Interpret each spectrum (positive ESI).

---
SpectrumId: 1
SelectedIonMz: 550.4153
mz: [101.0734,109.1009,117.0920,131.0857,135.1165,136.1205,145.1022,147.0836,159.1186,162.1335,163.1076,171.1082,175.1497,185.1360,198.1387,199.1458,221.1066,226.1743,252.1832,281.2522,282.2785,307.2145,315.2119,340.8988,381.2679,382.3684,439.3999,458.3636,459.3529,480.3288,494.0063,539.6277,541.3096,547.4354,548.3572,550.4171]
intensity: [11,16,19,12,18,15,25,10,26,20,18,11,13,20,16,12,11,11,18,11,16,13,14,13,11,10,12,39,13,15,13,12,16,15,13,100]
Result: Losses from the precursor: C3H9NO2 to 459.3529. Fragments with one fitting formula: 163.1076 C6H15N2O3+, 145.1022 C11H13+, 135.1165 C10H15+, 131.0857 C10H11+, 117.0920 C6H13O2+, 109.1009 C8H13+. tR 9.3 min.

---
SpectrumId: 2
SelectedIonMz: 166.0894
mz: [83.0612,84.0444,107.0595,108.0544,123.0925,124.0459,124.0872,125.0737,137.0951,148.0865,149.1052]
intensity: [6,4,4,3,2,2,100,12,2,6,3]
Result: No confident match or formula. tR 9.6 min.

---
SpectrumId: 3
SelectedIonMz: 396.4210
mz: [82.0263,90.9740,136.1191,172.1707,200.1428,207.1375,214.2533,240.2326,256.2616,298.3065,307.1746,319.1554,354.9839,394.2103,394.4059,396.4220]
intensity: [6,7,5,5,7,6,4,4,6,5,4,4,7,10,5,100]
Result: Best ion formula, uncertain: C26H54NO+. This scan alone may not settle the call. tR 9.4 min.

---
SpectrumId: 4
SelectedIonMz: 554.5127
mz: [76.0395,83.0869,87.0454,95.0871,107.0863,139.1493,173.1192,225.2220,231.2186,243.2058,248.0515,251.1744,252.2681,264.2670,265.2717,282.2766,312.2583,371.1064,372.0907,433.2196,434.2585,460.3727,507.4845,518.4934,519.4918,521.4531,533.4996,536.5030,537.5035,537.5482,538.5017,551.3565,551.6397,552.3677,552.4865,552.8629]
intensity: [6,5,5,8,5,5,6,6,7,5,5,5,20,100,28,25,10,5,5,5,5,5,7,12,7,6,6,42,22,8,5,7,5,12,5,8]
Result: Ion C34H68NO4+, likely [M+H]+ of C34H67NO4; structure open. Likely class: Sphingolipids. (p = 0.89). tR 9.5 min.
Peaks: 76.0395 C2H6NO2+; 107.0863 C8H11+; 225.2220 C15H29O+; 252.2681 C17H34N+; 264.2670 C18H34N+; 518.4934 C34H64NO2+ (loss of 2 H2O); 536.5030 C34H66NO3+ (loss of H2O)

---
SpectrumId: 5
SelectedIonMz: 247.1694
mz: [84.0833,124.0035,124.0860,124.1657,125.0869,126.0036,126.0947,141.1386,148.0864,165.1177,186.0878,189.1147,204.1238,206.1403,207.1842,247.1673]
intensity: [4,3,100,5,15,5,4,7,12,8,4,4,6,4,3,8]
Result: Best ion formula, uncertain: C16H23O2+. This scan alone may not settle the call. Much of the strong signal is not assigned to this ion. tR 9.4 min.

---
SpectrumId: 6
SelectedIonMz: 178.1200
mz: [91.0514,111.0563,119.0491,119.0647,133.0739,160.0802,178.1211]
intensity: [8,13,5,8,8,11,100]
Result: Best ion formula, uncertain: C9H17NNaO+. This scan alone may not settle the call. tR 9.3 min.

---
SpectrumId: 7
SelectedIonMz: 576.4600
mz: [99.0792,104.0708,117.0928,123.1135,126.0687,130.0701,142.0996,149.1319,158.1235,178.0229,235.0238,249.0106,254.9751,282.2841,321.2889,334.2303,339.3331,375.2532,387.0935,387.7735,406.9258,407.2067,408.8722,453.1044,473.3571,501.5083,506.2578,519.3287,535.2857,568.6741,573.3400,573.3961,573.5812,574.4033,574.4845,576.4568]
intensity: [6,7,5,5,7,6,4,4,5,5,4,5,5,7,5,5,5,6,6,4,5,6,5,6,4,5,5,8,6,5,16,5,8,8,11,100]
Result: Best ion formula, uncertain: C33H63NNaO5+. This ion alone may not settle the call. tR 9.5 min.

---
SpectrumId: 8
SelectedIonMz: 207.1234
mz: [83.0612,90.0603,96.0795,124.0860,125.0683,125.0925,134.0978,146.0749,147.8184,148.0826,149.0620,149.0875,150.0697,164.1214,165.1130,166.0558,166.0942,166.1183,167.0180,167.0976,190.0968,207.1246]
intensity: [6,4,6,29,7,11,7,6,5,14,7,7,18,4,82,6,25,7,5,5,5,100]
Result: Composition C10H15N4O+; not identified further. This scan alone may not settle the call. (p = 0.94). tR 9.3 min.
Peaks: 83.0612 C4H7N2+; 124.0860 C6H10N3+ (loss of C4H5NO); 165.1130 C8H13N4+ (loss of C2H2O); 190.0968 C10H12N3O+ (loss of NH3); 207.1246 C10H15N4O+ precursor

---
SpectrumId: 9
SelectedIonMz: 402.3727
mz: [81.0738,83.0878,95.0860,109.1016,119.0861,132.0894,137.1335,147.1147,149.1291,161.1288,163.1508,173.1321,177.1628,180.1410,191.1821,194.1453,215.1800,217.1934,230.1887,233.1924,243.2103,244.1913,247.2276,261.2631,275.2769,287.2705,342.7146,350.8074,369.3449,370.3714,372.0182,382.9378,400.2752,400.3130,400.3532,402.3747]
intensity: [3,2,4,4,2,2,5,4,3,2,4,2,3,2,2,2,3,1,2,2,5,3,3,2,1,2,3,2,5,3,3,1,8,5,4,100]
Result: Best ion formula, uncertain: C27H48NO+. This scan alone may not settle the call. tR 9.4 min.

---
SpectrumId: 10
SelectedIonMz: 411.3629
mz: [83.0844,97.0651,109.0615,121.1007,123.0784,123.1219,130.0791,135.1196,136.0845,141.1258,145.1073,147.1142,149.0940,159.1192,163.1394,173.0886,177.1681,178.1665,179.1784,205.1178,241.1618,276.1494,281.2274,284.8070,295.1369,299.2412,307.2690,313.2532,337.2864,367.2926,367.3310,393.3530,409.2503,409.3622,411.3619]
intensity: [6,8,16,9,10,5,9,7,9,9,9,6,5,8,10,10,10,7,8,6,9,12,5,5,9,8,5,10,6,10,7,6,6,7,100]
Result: Best ion formula, uncertain: C29H47O+. This scan alone may not settle the call. tR 9.4 min.

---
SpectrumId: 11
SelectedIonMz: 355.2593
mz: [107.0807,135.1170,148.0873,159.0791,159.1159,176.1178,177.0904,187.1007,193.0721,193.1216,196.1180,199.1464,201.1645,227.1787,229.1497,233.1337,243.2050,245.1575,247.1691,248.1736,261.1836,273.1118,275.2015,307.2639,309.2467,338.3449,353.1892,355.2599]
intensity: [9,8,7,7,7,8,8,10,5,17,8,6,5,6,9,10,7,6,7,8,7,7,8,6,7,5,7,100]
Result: Best ion formula, uncertain: C22H36NaO2+. This scan alone may not settle the call. (p = 0.82). tR 9.4 min.
Ranked candidates for C22H36O2 [M+Na]+: Ganaxolone, CC(=O)C1CCC2C3CCC4CC(C)(O)CCC4(C)C3CCC12C 24%; not listed 76%
Peaks: 135.1170 C10H15+; 148.0873 C10H12O+•; 159.0791 C9H12NaO+; 159.1159 C12H15+; 177.0904 C11H13O2+; 193.1216 C12H17O2+; 201.1645 C15H21+; 227.1787 C17H23+; 247.1691 C16H23O2+; 275.2015 C18H27O2+ (loss of C4H9Na); 307.2639 C20H35O2+ (loss of C2HNa); 355.2599 C22H36NaO2+ precursor

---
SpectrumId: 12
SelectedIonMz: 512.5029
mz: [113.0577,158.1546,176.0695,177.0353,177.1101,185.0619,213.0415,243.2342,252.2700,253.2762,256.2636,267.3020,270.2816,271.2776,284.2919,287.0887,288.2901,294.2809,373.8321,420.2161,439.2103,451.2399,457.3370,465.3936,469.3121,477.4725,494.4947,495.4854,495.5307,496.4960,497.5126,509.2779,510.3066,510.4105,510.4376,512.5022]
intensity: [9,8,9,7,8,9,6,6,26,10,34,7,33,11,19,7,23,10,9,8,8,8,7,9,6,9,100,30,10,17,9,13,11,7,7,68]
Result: Ion C32H66NO3+, likely [M+H]+ of C32H65NO3; structure open. (p = 0.84). tR 9.5 min.
Peaks: 158.1546 C9H20NO+; 252.2700 C17H34N+; 256.2636 C16H34NO+; 288.2901 C17H38NO2+; 494.4947 C32H64NO2+ (loss of H2O); 512.5022 C32H66NO3+ precursor

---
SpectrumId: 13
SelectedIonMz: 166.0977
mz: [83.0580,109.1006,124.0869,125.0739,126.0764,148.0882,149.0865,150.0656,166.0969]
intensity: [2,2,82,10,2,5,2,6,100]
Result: Ion C8H12N3O+, likely [M+H]+ of C8H11N3O; structure open. This scan alone may not settle the call. (p = 0.83). tR 9.3 min.
Ranked candidates for C8H11N3O [M+H]+: CC(=O)Nc1cnc(C)nc1C (in silico) 6%; N-(2,5-dimethylpyrimidin-4-yl)acetamide, CC(=O)Nc1nc(C)ncc1C (in silico) 5%; N-(4,6-dimethylpyrimidin-2-yl)acetamide, CC(=O)Nc1nc(C)cc(C)n1 5%; 1-(4,6-dimethyl-1,3,5-triazin-2-yl)propan-2-one, CC(=O)Cc1nc(C)nc(C)n1 5%; not listed 79%
Peaks: 124.0869 C6H10N3+ (loss of C2H2O); 150.0656 C7H8N3O+ (loss of CH4); 166.0969 C8H12N3O+ precursor

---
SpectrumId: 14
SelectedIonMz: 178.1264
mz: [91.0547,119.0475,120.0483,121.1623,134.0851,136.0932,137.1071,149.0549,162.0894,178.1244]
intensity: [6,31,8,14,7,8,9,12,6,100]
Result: No annotation. tR 9.6 min.

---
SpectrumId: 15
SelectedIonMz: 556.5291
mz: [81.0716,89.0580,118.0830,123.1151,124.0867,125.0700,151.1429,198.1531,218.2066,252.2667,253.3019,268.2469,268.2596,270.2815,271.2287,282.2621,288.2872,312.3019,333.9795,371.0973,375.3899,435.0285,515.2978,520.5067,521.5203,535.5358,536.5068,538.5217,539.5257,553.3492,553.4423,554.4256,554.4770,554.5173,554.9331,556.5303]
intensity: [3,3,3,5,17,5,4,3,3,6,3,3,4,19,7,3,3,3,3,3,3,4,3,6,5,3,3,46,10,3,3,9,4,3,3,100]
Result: Composition C34H70NO4+; not identified further. This scan alone may not settle the call. tR 9.3 min.

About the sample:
Species: Homo sapiens
MS platform: maXis
Study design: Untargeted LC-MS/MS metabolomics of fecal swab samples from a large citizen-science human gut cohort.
Material: feces
Clinical group: healthy
Extract: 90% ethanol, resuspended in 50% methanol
Data set: AmericanGut3K dataset
Keywords: Fecal
